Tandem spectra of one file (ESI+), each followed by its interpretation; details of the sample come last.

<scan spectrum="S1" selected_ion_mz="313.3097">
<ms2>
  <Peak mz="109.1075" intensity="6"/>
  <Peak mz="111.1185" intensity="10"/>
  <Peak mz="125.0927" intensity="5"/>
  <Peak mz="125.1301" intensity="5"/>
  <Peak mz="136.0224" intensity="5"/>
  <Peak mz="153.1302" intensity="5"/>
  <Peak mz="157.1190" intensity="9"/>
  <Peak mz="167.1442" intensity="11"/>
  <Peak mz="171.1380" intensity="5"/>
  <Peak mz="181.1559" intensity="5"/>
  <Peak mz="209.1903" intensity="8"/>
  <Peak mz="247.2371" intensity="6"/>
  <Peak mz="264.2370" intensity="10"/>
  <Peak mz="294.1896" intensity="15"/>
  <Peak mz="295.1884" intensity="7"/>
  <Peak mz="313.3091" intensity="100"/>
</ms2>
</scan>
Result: Best ion formula, uncertain: C20H41O2+. Retention 669 s.

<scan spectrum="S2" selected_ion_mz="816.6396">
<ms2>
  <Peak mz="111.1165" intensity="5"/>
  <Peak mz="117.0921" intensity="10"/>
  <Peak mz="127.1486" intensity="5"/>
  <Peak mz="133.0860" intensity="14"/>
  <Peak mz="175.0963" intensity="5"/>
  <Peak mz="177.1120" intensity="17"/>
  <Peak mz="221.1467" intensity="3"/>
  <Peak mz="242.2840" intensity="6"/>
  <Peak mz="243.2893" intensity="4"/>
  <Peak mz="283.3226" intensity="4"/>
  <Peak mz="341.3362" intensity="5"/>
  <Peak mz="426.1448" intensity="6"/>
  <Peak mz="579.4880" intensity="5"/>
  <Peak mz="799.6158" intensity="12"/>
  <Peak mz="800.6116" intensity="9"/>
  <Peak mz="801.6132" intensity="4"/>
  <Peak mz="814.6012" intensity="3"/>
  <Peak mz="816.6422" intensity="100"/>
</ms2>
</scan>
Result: Best ion formula, uncertain: C42H90NO13+. Retention 667 s.
Annotated peaks: m/z 816.6422 C42H90NO13+ precursor | m/z 800.6116 C41H86NO13+ loss of CH4 | m/z 799.6158 C42H87O13+ loss of NH3 | m/z 242.2840 C16H36N+ | m/z 177.1120 C8H17O4+ | m/z 175.0963 C8H15O4+ | m/z 133.0860 C6H13O3+ | m/z 127.1486 C9H19+ | m/z 111.1165 C8H15+

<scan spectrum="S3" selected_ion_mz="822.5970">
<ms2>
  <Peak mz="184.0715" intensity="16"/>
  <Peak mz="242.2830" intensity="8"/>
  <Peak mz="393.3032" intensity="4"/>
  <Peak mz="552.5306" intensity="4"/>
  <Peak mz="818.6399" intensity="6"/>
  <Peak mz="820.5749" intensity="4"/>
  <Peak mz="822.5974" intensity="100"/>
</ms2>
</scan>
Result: Best ion formula, uncertain: C47H85NO8P+. Retention 668 s.
Annotated peaks: m/z 822.5974 C47H85NO8P+ precursor | m/z 552.5306 C35H70NO3+ | m/z 393.3032 C27H39NO+• | m/z 242.2830 C16H36N+ | m/z 184.0715 C9H12O4+•

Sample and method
Organism or sample type: Homo sapiens
Instrument: maXis
Study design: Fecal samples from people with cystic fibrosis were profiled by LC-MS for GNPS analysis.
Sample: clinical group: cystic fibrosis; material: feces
Project: CF Fecal study
